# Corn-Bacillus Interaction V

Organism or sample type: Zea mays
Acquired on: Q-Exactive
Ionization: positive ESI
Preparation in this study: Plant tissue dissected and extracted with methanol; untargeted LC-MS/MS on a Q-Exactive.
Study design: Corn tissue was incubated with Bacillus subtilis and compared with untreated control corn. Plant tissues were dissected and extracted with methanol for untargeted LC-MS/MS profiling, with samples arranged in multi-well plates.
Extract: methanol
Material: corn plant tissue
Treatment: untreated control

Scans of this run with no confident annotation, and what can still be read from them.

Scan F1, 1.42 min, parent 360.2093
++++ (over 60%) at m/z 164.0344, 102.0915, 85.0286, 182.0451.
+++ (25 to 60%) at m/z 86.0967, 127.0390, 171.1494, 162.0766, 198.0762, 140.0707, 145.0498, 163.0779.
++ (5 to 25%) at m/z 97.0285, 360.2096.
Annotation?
Low-mass fragments fit 86.0967 C5H12N+, 85.0286 C4H5O2+. Commonly read as 86.0967 (leucine or isoleucine immonium), though other structures fit. No confident formula. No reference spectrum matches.

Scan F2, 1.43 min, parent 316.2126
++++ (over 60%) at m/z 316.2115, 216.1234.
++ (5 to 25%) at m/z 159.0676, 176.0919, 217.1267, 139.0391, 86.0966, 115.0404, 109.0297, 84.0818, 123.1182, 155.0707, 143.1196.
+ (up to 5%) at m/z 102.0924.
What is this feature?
Tentatively COC(=O)CCC(=O)OCCN1C(C)(C)CC(O)CC1(C)C (C16H29NO5, [M+H]+). Confidence 0.61.
Possible structures for C16H29NO5 [M+H]+ (probability): COC(=O)CCC(=O)OCCN1C(C)(C)CC(O)CC1(C)C: 0.61; C=C(CC(=O)OC)OOCCN1C(C)(C)CC(O)CC1(C)C: 0.06; COC(=O)CCC(=O)OCCN1C(C)(C)CCC(O)C1(C)C: 0.03; other: 0.30
Annotated peaks: 84.0818 C5H10N+; 86.0966 C5H12N+; 102.0924 C5H12NO+; 139.0391 C7H7O3+; 155.0707 C8H11O3+; 159.0676 C10H9NO+•; 176.0919 C7H14NO4+; 216.1234 C10H18NO4+; 316.2115 C16H30NO5+ (precursor)

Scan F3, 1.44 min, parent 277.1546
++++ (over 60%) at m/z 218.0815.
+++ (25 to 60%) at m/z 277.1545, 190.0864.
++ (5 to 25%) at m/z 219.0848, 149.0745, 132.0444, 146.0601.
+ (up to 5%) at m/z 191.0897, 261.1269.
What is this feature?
Best ion formula, uncertain: C15H21N2O3+. Confidence 0.81.
Possible structures for C15H21N2O3 [M]+ (probability): C[N+](C)(C)CCOC(=O)CC1C(=O)Nc2ccccc21 (in silico): 0.13; other: 0.87
Annotated peaks: 132.0444 C8H6NO+; 146.0601 C9H8NO+; 190.0864 C11H12NO2+ (loss of C4H9NO); 218.0815 C12H12NO3+ (loss of C3H9N); 277.1545 C15H21N2O3+ (precursor)

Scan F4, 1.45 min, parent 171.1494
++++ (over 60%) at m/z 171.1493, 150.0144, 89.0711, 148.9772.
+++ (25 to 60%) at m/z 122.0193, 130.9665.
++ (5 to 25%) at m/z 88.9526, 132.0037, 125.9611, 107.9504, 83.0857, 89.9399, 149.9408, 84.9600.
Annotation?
Best ion formula, uncertain: C9H19N2O+. A better scan would help confirm this. Some main peaks are unassigned, so the spectrum may be mixed.

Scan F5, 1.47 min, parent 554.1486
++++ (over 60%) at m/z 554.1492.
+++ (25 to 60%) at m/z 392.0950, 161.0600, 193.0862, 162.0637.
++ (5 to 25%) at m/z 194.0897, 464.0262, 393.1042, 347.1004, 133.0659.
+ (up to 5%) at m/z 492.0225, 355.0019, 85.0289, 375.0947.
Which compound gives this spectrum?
Best ion formula, uncertain: C22H29NNaO14+. Confidence 0.68.
Annotated peaks: 85.0289 C4H5O2+; 133.0659 C9H9O+; 161.0600 C10H9O2+; 193.0862 C11H13O3+; 347.1004 C17H17NO7+•; 375.0947 C15H19O11+; 392.0950 C16H19NNaO9+; 393.1042 C15H21O12+; 554.1492 C22H29NNaO14+ (precursor)

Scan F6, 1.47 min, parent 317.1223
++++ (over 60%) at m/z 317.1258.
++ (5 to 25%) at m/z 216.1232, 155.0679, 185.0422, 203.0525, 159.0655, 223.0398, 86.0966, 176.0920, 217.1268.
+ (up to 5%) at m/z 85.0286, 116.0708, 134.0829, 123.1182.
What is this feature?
Mass differences fit C6H10O5 to 155.0679. Low-mass fragments fit 116.0708 C5H10NO2+, 86.0966 C5H12N+, 85.0286 C4H5O2+. Commonly read as 86.0966 (leucine or isoleucine immonium), though other structures fit. No confident formula. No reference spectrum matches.

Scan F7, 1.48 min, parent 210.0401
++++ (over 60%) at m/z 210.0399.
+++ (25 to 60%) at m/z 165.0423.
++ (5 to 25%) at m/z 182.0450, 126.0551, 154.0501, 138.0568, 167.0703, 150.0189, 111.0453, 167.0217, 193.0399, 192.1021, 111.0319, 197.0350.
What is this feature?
Ion formula C9H8NO5+; adduct and structure open. A better scan would help confirm this.

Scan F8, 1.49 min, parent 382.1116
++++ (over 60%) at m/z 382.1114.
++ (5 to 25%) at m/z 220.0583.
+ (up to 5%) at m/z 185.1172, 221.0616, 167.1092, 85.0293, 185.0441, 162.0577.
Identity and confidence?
Mass differences fit C6H10O5 to 220.0583. Low-mass fragments fit 85.0293 C4H5O2+. No confident formula. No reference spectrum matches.

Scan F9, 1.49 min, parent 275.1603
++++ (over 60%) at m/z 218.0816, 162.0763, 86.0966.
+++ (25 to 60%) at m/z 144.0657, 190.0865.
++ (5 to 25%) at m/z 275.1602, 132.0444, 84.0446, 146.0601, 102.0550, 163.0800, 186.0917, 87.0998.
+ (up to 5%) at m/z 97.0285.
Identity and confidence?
Ion C12H23N2O5+, likely [M+H]+ of C12H22N2O5; structure open. Likely class: Carboxylic acids and derivatives. Confidence 0.99.
Annotated peaks: 84.0446 C4H6NO+; 86.0966 C5H12N+; 97.0285 C5H5O2+; 102.0550 C4H8NO2+; 132.0444 C8H6NO+; 144.0657 C6H10NO3+; 146.0601 C9H8NO+; 162.0763 C6H12NO4+; 186.0917 C12H12NO+ (loss of H11NO4); 190.0865 C11H12NO2+ (loss of CH11NO3); 275.1602 C12H23N2O5+ (precursor)

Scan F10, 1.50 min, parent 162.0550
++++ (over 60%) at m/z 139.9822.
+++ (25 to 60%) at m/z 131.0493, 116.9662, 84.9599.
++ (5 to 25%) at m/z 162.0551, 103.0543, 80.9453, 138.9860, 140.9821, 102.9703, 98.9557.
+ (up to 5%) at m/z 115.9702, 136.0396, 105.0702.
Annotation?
Best ion formula, uncertain: C9H8NO2+. Possibly formed in the source. Some main peaks are unassigned, so the spectrum may be mixed.

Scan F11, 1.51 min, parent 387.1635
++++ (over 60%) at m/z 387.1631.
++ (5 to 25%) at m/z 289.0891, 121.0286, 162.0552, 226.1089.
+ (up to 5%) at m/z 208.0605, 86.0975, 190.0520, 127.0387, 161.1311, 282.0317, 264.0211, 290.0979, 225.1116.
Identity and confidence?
Low-mass fragments fit 86.0975 C5H12N+. Commonly read as 86.0975 (leucine or isoleucine immonium), though other structures fit. No confident formula. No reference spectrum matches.

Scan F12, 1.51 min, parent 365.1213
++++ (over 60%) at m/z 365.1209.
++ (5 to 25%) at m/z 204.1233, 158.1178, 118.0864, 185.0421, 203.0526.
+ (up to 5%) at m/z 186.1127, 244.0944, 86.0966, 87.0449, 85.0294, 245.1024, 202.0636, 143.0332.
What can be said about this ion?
Low-mass fragments fit 118.0864 C5H12NO2+, 87.0449 C4H7O2+, 86.0966 C5H12N+, 85.0294 C4H5O2+. No confident formula. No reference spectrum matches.

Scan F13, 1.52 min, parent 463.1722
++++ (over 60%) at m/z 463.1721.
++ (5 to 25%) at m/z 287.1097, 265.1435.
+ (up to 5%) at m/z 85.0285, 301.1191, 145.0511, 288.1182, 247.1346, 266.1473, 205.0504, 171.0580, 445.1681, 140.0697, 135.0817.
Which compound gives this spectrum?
Mass differences fit C6H10O5 to 301.1191. Low-mass fragments fit 85.0285 C4H5O2+. No confident formula. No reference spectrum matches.

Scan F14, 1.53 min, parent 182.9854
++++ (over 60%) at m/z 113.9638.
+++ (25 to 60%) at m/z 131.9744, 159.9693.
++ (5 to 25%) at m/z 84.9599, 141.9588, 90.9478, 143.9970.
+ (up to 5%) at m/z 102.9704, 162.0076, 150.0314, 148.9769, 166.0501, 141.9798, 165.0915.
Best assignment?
Reads as inorganic or metal-containing ion. Confidence 0.80.

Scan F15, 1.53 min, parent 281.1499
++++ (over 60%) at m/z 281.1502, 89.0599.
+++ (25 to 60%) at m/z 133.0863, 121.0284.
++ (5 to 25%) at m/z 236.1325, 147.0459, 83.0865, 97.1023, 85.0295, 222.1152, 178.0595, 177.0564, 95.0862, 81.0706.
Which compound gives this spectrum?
Ion C14H21N2O4+, likely [M+H]+ of C14H20N2O4; structure open. Likely class: Carboxylic acids and derivatives. A better scan would help confirm this. Confidence 0.87.
Possible structures for C14H20N2O4 [M+H]+ (probability): COC(=O)C(NC(=O)C(N)Cc1ccccc1)C(C)O (in silico): 0.17; other: 0.83
Annotated peaks: 81.0706 C6H9+; 83.0865 C6H11+; 85.0295 C4H5O2+; 95.0862 C7H11+; 97.1023 C7H13+; 121.0284 C7H5O2+; 177.0564 C13H7N+•; 281.1502 C14H21N2O4+ (precursor)

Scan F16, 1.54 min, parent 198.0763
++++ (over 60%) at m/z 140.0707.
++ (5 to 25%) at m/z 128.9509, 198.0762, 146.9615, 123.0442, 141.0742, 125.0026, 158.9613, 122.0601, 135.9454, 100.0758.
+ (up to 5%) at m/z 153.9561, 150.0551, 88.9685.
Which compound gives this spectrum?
Ion C9H12NO4+, likely [M+H]+ of C9H11NO4; structure open. A better scan would help confirm this. Confidence 0.72.
Annotated peaks: 100.0758 C5H10NO+ (loss of C4H2O3); 122.0601 C7H8NO+ (loss of C2H4O3); 123.0442 C7H7O2+ (loss of C2H5NO2); 140.0707 C7H10NO2+ (loss of C2H2O2); 150.0551 C8H8NO2+ (loss of CH4O2); 198.0762 C9H12NO4+ (precursor)

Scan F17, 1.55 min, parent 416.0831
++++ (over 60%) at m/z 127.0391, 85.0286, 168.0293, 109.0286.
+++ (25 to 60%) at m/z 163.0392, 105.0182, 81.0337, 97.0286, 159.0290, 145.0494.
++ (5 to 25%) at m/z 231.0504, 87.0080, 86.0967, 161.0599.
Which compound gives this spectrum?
Ion C16H18NO12+, likely [M+H]+ of C16H17NO12; structure open. Confidence 0.80.
Annotated peaks: 81.0337 C5H5O+; 85.0286 C4H5O2+; 86.0967 C5H12N+; 87.0080 C3H3O3+; 97.0286 C5H5O2+; 105.0182 C3H5O4+; 109.0286 C6H5O2+; 127.0391 C6H7O3+; 145.0494 C6H9O4+; 159.0290 C6H7O5+; 161.0599 C10H9O2+; 163.0392 C9H7O3+; 168.0293 C7H6NO4+; 231.0504 C9H11O7+

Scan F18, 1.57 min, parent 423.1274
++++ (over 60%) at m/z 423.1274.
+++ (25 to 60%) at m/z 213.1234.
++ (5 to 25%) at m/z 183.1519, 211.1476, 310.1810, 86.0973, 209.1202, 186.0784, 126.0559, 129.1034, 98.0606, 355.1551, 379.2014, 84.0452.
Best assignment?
Low-mass fragments fit 129.1034 C6H13N2O+, 126.0559 C6H8NO2+, 98.0606 C5H8NO+, 86.0973 C5H12N+, 84.0452 C4H6NO+. Commonly read as 86.0973 (leucine or isoleucine immonium), though other structures fit. No confident formula. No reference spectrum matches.

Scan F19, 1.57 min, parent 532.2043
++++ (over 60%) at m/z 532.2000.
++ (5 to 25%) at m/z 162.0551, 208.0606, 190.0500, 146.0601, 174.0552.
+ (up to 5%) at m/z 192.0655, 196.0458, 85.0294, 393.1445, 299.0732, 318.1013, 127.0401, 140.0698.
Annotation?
Tentative formulas, best first: C23H34NO13+ 0.50. Assuming C23H34NO13+: assigned ions: 318.1013 C9H20NO11+, 208.0606 C10H10NO4+, 196.0458 C5H10NO7+, 192.0655 C10H10NO3+, 190.0500 C10H8NO3+, 174.0552 C10H8NO2+, 162.0551 C9H8NO2+, 127.0401 C6H7O3+, 85.0294 C4H5O2+. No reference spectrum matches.

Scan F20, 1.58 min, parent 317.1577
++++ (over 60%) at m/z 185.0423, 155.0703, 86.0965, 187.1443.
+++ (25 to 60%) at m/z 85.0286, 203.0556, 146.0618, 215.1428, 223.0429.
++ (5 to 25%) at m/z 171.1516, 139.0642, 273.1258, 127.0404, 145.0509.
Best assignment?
Low-mass fragments fit 86.0965 C5H12N+, 85.0286 C4H5O2+. Commonly read as 86.0965 (leucine or isoleucine immonium), though other structures fit. No confident formula. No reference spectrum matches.

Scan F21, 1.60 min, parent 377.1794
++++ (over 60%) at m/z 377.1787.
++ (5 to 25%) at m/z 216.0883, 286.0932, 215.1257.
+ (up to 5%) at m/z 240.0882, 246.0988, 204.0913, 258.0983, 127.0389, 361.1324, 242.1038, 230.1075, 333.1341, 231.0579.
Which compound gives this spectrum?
Best ion formula, uncertain: C15H30NaO9+. A better scan would help confirm this.

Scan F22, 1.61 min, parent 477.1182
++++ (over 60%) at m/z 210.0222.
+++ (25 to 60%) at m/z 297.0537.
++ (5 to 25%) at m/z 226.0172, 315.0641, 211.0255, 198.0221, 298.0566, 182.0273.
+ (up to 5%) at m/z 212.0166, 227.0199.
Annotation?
Ion C18H25N2O11S+, likely [M+H]+ of C18H24N2O11S; structure open. Confidence 0.75.
Annotated peaks: 182.0273 C8H8NO2S+; 198.0221 C8H8NO3S+; 210.0222 C9H8NO3S+; 226.0172 C9H8NO4S+; 297.0537 C12H13N2O5S+; 315.0641 C12H15N2O6S+

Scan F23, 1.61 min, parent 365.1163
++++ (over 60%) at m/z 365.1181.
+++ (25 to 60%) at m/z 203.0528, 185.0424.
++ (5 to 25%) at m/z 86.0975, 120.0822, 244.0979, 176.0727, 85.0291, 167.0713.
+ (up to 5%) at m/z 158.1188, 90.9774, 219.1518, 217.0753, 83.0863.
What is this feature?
Low-mass fragments fit 86.0975 C5H12N+, 85.0291 C4H5O2+, 83.0863 C6H11+. Commonly read as 86.0975 (leucine or isoleucine immonium), though other structures fit. No confident formula. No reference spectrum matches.

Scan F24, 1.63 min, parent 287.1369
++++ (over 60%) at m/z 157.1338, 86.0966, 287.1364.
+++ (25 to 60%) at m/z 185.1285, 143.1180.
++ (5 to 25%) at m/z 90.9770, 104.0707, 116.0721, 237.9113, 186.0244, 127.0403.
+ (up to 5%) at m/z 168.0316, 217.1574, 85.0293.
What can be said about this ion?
Tentatively Propacetamol, CCN(CC)CC(=O)Oc1ccc(NC(C)=O)cc1 (C14H20N2O3, [M+Na]+). A better scan would help confirm this. Confidence 0.53.
Possible structures for C14H20N2O3 [M+Na]+ (probability): Propacetamol, CCN(CC)CC(=O)Oc1ccc(NC(C)=O)cc1: 0.53; other: 0.47
Annotated peaks: 86.0966 C5H12N+; 104.0707 C4H10NO2+; 143.1180 C7H15N2O+; 157.1338 C8H17N2O+; 185.1285 C9H17N2O2+; 287.1364 C14H20N2NaO3+ (precursor)

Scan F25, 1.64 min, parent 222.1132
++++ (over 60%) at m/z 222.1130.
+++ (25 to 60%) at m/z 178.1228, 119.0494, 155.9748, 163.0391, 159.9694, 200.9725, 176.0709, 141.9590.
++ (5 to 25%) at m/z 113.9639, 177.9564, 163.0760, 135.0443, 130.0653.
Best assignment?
Best ion formula, uncertain: C12H16NO3+.

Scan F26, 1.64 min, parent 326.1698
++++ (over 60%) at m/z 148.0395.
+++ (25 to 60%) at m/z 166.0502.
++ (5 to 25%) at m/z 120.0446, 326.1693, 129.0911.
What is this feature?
Tentative formulas, best first: C15H24N3O5+ 0.10. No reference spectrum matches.

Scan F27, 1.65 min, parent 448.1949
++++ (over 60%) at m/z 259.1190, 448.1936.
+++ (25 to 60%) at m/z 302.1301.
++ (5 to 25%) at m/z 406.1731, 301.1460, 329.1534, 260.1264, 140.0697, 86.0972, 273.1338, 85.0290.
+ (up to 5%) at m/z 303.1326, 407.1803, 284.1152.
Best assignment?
Tentatively NC1=NC2NCC(CNc3ccc(C(=O)NC(CCC(=O)O)C(=O)O)cc3)NC2C(=O)N1 (C19H25N7O6, [M+H]+). Likely class: Carboxylic acids and derivatives. A better scan would help confirm this. Confidence 0.53.
Possible structures for C19H25N7O6 [M+H]+ (probability): NC1=NC2NCC(CNc3ccc(C(=O)NC(CCC(=O)O)C(=O)O)cc3)NC2C(=O)N1: 0.53; other: 0.47
Annotated peaks: 85.0290 C4H5O2+; 86.0972 C5H12N+; 406.1731 C18H24N5O6+ (loss of CH2N2); 448.1936 C19H26N7O6+ (precursor)

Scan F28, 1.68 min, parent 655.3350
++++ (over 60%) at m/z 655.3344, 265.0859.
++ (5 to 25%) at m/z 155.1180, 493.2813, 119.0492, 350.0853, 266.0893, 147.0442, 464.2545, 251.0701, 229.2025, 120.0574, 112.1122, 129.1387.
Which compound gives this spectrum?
Ion C34H47N4O9+, likely [M+H]+ of C34H46N4O9; structure open. Confidence 0.76.
Annotated peaks: 112.1122 C7H14N+; 119.0492 C8H7O+; 120.0574 C8H8O+•; 129.1387 C7H17N2+; 147.0442 C9H7O2+; 155.1180 C8H15N2O+; 229.2025 C11H25N4O+; 251.0701 C16H11O3+; 265.0859 C17H13O3+; 464.2545 C27H34N3O4+; 493.2813 C28H37N4O4+; 655.3344 C34H47N4O9+ (precursor)

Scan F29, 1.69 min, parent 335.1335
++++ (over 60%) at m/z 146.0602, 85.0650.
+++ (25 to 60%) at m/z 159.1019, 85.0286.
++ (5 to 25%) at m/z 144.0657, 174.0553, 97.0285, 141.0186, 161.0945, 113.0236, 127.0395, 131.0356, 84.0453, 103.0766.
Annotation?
Ion C14H23O9+, likely [M+H-H2O]+ of C14H24O10; structure open. A better scan would help confirm this. Confidence 0.77.
Annotated peaks: 85.0286 C4H5O2+; 85.0650 C5H9O+; 97.0285 C5H5O2+; 113.0236 C5H5O3+; 127.0395 C6H7O3+; 141.0186 C6H5O4+; 159.1019 C8H15O3+
